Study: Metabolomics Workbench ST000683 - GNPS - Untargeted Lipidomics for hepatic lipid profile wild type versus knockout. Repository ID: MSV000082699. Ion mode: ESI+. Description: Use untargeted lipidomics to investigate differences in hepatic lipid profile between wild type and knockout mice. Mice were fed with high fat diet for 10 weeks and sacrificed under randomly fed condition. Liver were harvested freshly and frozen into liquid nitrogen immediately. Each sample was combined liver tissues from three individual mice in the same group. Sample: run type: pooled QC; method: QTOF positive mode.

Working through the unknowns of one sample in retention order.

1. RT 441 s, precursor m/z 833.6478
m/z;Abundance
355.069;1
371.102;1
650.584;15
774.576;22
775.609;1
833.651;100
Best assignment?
Likely the lipid SM 42:3;O2 (C47H91N2O6P, [M+Na]+). (p = 0.83).
Peaks:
833.651: C47H91N2NaO6P+ (precursor)
774.576: C44H82NNaO6P+ (C3H9N lost)

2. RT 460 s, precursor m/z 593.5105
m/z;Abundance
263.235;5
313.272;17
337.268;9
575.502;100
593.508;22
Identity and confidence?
Tentative formulas, best first: C32H69N2O7+ 0.37. Neutral losses: H2O to 575.502.

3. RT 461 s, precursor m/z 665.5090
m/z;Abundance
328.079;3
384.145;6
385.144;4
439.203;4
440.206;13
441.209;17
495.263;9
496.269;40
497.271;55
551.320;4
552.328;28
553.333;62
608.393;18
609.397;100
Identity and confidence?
Composition C41H70NaO5+; not identified further. Another ion of the same compound would help confirm this.

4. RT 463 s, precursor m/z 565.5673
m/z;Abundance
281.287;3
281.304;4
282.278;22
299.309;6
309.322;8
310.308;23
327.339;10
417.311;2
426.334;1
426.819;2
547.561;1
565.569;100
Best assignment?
Ion formula probably C36H73N2O2+. The call may need more than this one scan. (p = 0.73).
Candidates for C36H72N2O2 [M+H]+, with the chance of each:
N-[2-(hexadecanoylamino)ethyl]octadecanamide, CCCCCCCCCCCCCCCCCC(=O)NCCNC(=O)CCCCCCCCCCCCCCC: 10%
CCCCCCCCCCCCCCCC(=O)NCCN(CC)C(=O)CCCCCCCCCCCCCCC (in silico): 4%
something else: 86%
Peaks:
565.569: C36H73N2O2+ (precursor)
327.339: C20H43N2O+
310.308: C20H40NO+
282.278: C18H36NO+

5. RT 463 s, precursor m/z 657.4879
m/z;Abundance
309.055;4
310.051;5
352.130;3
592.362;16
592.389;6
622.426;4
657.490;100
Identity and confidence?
Ion formula probably C39H70KO5+. Another ion of the same compound would help confirm this.

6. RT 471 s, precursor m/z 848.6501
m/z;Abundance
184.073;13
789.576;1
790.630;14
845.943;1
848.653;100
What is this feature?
Ion formula probably C50H91NO7P+.

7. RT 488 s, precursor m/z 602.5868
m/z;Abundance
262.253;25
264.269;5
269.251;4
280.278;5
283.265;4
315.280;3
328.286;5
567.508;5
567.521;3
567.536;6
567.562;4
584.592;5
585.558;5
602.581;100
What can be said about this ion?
Tentative formulas, best first: C40H76NO2+ 0.70. If C40H76NO2+: fragments: 585.558 C40H73O2+, 264.269 C18H34N+, 262.253 C18H32N+. Neutral losses: NH3 to 585.558.

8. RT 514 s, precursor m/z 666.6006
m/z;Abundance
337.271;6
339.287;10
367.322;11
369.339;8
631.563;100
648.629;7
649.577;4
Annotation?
Ion C41H80NO5+, likely [M+NH4]+ of C41H76O5; structure open. Likely class: Glycerolipids. This scan alone may not settle the call. (p = 0.80).
Peaks:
649.577: C41H77O5+ (NH3 lost)
631.563: C41H75O4+ (H2O + NH3 lost)
367.322: C23H43O3+

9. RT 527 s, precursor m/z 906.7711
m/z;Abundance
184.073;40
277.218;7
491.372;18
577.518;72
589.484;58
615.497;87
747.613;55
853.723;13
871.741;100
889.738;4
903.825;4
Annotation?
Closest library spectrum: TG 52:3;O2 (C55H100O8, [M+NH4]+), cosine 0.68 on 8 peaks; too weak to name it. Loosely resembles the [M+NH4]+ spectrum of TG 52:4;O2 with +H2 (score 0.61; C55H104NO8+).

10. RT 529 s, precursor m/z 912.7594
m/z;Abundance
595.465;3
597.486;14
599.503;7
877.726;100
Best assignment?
Ion formula probably C57H102NO7+.
Peaks:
877.726: C57H97O6+ (H2O + NH3 lost)
599.503: C39H67O4+
597.486: C39H65O4+

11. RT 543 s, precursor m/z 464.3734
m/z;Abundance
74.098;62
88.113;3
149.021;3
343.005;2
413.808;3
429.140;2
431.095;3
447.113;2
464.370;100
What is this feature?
Ion formula probably C28H50NO4+. This scan alone may not settle the call.

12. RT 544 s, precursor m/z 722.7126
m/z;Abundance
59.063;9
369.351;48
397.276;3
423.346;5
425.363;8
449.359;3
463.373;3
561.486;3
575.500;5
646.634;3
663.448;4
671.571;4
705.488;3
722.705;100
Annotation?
Tentative formulas, best first: C50H92NO+ 0.33.

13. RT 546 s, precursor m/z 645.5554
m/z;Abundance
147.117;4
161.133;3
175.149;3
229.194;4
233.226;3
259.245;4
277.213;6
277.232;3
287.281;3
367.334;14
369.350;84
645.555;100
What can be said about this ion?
Tentatively the lipid CE 18:4 (C45H72O2, [M+H]+). (p = 0.59).
Peaks:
645.555: C45H73O2+ (precursor)
369.350: C27H45+
367.334: C27H43+
229.194: C17H25+
147.117: C11H15+

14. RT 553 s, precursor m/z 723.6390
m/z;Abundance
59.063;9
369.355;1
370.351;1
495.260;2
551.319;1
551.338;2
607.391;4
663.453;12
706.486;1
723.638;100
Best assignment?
Composition C47H83N2O3+; not identified further. Another ion of the same compound would help confirm this.

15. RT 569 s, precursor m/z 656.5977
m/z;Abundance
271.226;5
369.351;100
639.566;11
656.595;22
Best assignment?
Ion C43H78NO3+, likely [M+NH4]+ of C43H74O3; structure open. Likely class: Steroids and steroid derivatives. (p = 0.76).
Peaks:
656.595: C43H78NO3+ (precursor)
369.351: C27H45+
271.226: C16H31O3+
